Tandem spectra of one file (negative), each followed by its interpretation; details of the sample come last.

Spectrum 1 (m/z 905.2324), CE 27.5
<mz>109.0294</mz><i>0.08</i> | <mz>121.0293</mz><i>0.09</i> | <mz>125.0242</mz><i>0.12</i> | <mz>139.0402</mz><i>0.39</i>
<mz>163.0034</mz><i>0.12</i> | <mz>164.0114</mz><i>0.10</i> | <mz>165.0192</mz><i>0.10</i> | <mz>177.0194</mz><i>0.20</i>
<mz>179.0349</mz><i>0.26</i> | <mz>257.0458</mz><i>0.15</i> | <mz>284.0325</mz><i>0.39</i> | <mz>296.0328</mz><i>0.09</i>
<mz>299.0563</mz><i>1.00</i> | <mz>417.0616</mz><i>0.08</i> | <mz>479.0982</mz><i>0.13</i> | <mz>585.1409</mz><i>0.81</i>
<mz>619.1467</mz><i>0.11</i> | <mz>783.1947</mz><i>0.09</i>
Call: Low-mass fragments fit 165.0192 C8H5O4-, 139.0402 C7H7O3-, 125.0242 C6H5O3-, 121.0293 C7H5O2-, 109.0294 C6H5O2-.

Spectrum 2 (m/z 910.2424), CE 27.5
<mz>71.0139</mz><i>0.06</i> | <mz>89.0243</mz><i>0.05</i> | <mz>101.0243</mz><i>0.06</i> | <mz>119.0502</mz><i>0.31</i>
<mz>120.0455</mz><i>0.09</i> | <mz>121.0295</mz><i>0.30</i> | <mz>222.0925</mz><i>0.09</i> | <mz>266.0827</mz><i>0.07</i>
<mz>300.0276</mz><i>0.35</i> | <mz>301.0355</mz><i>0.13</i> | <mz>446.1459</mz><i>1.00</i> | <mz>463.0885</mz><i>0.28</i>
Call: Low-mass fragments fit 101.0243 C4H5O3-, 71.0139 C3H3O2-.

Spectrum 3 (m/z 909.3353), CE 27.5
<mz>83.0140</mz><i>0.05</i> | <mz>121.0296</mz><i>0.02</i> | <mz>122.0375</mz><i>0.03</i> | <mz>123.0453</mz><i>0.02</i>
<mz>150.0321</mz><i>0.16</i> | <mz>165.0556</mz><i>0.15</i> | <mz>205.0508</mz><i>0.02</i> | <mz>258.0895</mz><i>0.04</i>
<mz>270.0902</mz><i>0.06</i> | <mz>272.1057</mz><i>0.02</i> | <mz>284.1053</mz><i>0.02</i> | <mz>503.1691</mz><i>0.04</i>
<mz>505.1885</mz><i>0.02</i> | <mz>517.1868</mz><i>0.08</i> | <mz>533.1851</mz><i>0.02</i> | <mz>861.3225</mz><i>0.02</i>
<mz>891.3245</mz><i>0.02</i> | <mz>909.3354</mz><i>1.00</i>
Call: Mass differences fit H2O to 891.3245. Low-mass fragments fit 123.0453 C7H7O2-, 83.0140 C4H3O2-.

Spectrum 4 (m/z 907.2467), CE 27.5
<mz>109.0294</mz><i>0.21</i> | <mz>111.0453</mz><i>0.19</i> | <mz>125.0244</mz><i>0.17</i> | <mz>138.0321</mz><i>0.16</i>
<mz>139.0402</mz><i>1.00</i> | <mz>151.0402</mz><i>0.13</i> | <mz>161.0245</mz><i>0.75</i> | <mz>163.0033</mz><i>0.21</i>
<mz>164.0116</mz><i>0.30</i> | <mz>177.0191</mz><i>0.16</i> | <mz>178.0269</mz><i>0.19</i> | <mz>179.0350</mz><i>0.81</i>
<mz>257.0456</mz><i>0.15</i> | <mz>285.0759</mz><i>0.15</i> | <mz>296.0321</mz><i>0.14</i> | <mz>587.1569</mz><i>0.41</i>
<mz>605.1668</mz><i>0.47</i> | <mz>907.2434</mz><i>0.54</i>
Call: Ion formula probably C48H43O18-. (p = 0.79).
Annotated peaks: 109.0294 = C6H5O2-; 111.0453 = C6H7O2-; 125.0244 = C6H5O3-; 138.0321 = C7H6O3-•; 139.0402 = C7H7O3-; 151.0402 = C8H7O3-; 161.0245 = C9H5O3-; 177.0191 = C9H5O4-; 178.0269 = C9H6O4-•; 179.0350 = C9H7O4-; 257.0456 = C14H9O5-; 587.1569 = C32H27O11-; 605.1668 = C32H29O12-; 907.2434 = C48H43O18- precursor

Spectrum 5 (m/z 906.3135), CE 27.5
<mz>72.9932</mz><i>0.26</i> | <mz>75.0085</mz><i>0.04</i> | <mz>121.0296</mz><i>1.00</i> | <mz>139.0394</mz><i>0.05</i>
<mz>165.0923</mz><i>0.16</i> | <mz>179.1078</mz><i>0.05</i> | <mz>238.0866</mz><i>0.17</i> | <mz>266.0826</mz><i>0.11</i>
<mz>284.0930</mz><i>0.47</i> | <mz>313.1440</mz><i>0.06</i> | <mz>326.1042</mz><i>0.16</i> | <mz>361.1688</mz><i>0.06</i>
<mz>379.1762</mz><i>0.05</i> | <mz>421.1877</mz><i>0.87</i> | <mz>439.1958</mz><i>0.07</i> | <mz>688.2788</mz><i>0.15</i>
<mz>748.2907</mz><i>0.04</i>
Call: Low-mass fragments fit 165.0923 C10H13O2-, 72.9932 C2HO3-.

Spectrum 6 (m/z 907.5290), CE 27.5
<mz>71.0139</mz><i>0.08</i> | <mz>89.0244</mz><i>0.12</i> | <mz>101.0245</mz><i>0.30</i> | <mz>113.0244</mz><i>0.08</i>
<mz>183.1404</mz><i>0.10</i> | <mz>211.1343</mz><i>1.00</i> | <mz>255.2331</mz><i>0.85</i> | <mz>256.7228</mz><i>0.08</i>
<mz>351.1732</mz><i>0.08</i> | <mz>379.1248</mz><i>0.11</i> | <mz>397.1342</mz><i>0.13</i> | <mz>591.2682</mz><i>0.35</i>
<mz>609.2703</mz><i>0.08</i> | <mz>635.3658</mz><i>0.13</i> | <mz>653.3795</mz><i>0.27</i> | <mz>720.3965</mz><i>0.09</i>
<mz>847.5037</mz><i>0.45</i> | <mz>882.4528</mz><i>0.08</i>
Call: Low-mass fragments fit 113.0244 C5H5O3-, 101.0245 C4H5O3-, 89.0244 C3H5O3-, 71.0139 C3H3O2-.

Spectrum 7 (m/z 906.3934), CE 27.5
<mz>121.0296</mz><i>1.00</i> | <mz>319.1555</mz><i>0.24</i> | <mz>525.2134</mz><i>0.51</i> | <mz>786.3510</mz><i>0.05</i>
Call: Likely formula C47H59NO14 ([M+HCOO]-, ion C48H60NO16-). Class: Prenol lipids. (p = 0.85).
Structure candidates, most likely first: 0.15 CCCCCC(=O)NC(c1ccccc1)C(O)C(=O)OC1CC2(O)C(OC(=O)c3ccccc3)C3C4(OC(C)=O)COC4CC(O)C3(C)C(=O)C(OC(=O)CC)C(=C1C)C2(C)C as [M+HCOO]-; 0.08 Taxol C, CCCCCC(=O)NC(c1ccccc1)C(O)C(=O)OC1CC2(O)C(OC(=O)c3ccccc3)C3C4(OC(C)=O)COC4CC(O)C3(C)C(=O)C(OC(C)=O)C(=C1C)C2(C)C as [M+CH3COO]-; 0.05 N-Methyltaxol C, CCCCCC(=O)N(C)C(c1ccccc1)C(O)C(=O)OC1CC2(O)C(OC(=O)c3ccccc3)C3C4(OC(C)=O)COC4CC(O)C3(C)C(=O)C(OC(C)=O)C(=C1C)C2(C)C as [M+HCOO]-; 0.72 other
Annotated peaks: 121.0296 = C7H5O2-; 319.1555 = C18H23O5-; 525.2134 = C29H33O9-; 786.3510 = C44H52NO12-

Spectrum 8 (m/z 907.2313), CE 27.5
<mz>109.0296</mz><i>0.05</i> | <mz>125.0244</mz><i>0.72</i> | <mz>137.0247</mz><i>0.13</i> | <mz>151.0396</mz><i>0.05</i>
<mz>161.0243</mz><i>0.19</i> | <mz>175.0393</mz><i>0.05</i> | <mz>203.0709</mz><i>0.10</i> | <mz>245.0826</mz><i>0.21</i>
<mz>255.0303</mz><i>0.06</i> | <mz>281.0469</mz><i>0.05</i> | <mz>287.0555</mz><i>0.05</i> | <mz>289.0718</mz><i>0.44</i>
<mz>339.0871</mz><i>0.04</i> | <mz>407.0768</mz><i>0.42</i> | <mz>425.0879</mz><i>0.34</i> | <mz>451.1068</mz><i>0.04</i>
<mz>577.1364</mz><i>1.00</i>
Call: Ion formula probably C44H43O21-. (p = 0.63).
Annotated peaks: 109.0296 = C6H5O2-; 125.0244 = C6H5O3-; 137.0247 = C7H5O3-; 151.0396 = C8H7O3-; 161.0243 = C9H5O3-; 175.0393 = C10H7O3-; 203.0709 = C12H11O3-; 245.0826 = C14H13O4-; 287.0555 = C15H11O6-; 289.0718 = C15H13O6-; 339.0871 = C19H15O6-; 407.0768 = C22H15O8-; 425.0879 = C22H17O9-; 577.1364 = C30H25O12-

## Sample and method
Study organism: Taxus wallichiana var. chinensis
MS platform: Q Exactive
Dataset: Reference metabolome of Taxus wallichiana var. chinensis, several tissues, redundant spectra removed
